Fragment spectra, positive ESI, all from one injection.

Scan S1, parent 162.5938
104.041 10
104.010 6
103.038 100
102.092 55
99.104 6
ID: No confident formula. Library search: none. Observed at 0.2 min.

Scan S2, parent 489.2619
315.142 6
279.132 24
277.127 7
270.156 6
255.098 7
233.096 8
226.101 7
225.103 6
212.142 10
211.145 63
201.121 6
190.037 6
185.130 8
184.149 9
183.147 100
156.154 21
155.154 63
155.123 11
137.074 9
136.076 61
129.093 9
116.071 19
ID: Fragments with one fitting formula: 155.154 C9H19N2+, 116.071 C5H10NO2+. No confident formula. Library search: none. Observed at 3.0 min.

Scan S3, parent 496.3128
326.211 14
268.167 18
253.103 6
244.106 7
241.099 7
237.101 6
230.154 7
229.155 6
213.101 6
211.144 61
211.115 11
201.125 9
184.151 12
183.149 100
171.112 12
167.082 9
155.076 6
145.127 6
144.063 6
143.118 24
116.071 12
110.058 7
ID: Ion C24H42N5O6+, likely [M+H]+ of C24H41N5O6; structure open. Class: Polypeptides. A better scan would help confirm this. (p = 0.85). Observed at 3.1 min.

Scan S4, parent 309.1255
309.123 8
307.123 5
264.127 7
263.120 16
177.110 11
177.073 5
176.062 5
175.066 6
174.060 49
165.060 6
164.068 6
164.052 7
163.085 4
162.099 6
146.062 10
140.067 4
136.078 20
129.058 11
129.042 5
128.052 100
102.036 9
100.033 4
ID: Losses from the precursor: CH2O2 to 263.120. Likely benzylpenilloic acid, CC1(C)SC(CNC(=O)Cc2ccccc2)NC1C(=O)O (C15H20N2O3S, [M+H]+). Class: Carboxylic acids and derivatives. (p = 0.71). Observed at 3.2 min.
Possible structures for C15H20N2O3S [M+H]+ (probability): benzylpenilloic acid, CC1(C)SC(CNC(=O)Cc2ccccc2)NC1C(=O)O (71%) | something else (29%)

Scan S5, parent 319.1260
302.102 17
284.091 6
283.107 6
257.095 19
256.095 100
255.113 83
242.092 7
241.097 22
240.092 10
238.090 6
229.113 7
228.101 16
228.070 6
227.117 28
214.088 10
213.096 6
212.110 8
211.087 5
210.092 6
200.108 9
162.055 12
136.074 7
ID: Ion C16H19N2O5+, likely [M+H]+ of C16H18N2O5; structure open. (p = 0.90). Observed at 3.5 min.

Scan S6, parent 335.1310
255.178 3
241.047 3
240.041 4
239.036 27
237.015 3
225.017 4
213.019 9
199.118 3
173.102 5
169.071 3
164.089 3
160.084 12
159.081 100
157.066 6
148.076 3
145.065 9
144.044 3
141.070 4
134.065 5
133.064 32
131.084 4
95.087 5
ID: The ion is C18H23O4S+. Class: Steroids and steroid derivatives. (p = 0.93). Observed at 3.6 min.
Possible structures (probability): estradiol 3-sulfate, CC12CCC3c4ccc(OS(=O)(=O)O)cc4CCC3C1CCC2O as [M+H-H2O]+ (30%) | CC12C=CCC1C1CCc3cc(OS(=O)(=O)O)ccc3C1CC2 as [M+H]+ (in silico) (5%) | CC12CCC3c4ccc5cc4CCC3C1CCC2OS(=O)(=O)O5 as [M+H]+ (4%) | something else (61%)

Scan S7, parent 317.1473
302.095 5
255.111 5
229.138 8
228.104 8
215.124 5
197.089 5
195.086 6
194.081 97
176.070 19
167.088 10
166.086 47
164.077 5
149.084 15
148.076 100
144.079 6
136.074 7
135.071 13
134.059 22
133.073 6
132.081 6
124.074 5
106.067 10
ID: Ion C17H21N2O4+, likely [M+H]+ of C17H20N2O4; structure open. (p = 0.83). Observed at 3.7 min.
Possible structures for C17H20N2O4 [M+H]+ (probability): Cc1c(C=O)[nH]c(Cc2[nH]c(C=O)c(C)c2CCC(=O)O)c1C (in silico) (13%) | Cc1c(C=O)[nH]c(Cc2[nH]c(C=O)c(CCC(=O)O)c2C)c1C (in silico) (3%) | something else (84%)

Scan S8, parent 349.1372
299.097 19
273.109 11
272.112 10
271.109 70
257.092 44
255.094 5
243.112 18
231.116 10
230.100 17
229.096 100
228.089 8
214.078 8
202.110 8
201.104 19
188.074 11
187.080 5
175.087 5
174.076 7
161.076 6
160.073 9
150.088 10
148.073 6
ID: Best ion formula, uncertain: C17H21N2O6+. A better scan would help confirm this. (p = 0.75). Observed at 3.7 min.

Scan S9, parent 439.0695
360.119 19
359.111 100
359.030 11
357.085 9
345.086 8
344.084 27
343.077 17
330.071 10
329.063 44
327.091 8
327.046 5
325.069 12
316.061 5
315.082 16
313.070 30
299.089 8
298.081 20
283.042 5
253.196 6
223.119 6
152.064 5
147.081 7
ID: Losses from the precursor: SO3 to 359.111. Ion C19H19O10S+, likely [M+H]+ of C19H18O10S; structure open. (p = 0.86). Observed at 4.0 min.

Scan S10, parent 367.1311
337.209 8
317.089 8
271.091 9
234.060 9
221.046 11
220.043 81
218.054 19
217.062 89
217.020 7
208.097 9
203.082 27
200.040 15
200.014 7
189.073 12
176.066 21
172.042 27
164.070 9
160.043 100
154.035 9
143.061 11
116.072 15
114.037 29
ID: Ion C17H23N2O5S+, likely [M+H]+ of C17H22N2O5S; structure open. (p = 0.77). Observed at 4.0 min.
Possible structures for C17H22N2O5S [M+H]+ (probability): COC(=O)C(NC(=O)Cc1ccccc1)C1NC(C(=O)O)C(C)(C)S1 (47%) | something else (53%)

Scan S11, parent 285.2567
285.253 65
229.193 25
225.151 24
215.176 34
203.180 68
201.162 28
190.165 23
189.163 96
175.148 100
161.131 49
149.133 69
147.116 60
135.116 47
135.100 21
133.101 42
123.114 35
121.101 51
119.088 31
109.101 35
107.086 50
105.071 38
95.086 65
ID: Losses from the precursor: C4H8 to 229.193. Fragments with one fitting formula: 149.133 C11H17+, 147.116 C11H15+, 135.116 C10H15+, 121.101 C9H13+, 109.101 C8H13+, 107.086 C8H11+, 95.086 C7H11+. Ranked ion formulas (unconfirmed): C21H33+ (score 0.80, explains 84%). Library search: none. Observed at 4.8 min.

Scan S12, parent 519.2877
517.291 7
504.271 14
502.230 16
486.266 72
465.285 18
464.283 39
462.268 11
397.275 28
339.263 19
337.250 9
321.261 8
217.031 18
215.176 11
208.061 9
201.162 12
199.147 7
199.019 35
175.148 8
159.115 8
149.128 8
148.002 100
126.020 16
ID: Best ion formula, uncertain: C27H44NaO8+. A better scan would help confirm this. Much of the strong signal is not assigned to this ion. Observed at 4.9 min.

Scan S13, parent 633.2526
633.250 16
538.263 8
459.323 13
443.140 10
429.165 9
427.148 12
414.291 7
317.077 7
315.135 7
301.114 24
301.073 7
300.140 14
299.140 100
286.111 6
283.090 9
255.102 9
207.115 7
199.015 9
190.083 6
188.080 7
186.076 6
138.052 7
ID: Best ion formula, uncertain: C33H37N4O9+. The call may need more than this one scan. (p = 0.59). Observed at 5.1 min.

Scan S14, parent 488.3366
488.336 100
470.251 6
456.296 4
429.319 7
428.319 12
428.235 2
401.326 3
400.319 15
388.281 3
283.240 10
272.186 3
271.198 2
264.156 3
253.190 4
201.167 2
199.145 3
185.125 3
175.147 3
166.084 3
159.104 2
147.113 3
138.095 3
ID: Best ion formula, uncertain: C29H46NO5+. (p = 0.52). Observed at 5.1 min.

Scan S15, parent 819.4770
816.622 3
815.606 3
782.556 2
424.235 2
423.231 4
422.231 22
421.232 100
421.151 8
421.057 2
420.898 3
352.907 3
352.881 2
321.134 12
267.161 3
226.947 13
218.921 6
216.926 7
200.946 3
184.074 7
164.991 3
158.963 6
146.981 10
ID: The ion is C36H78NaO14P2+. A better scan would help confirm this. (p = 0.95). Observed at 9.7 min.

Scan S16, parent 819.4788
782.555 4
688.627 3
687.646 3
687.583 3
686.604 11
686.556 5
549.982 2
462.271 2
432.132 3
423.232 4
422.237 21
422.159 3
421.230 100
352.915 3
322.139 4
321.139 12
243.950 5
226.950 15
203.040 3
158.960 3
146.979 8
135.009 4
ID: Best ion formula, uncertain: C36H78NaO14P2+. (p = 0.74). Observed at 10.9 min.

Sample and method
Source given for the study: animalia
Mass spectrometer: maXis
Preparation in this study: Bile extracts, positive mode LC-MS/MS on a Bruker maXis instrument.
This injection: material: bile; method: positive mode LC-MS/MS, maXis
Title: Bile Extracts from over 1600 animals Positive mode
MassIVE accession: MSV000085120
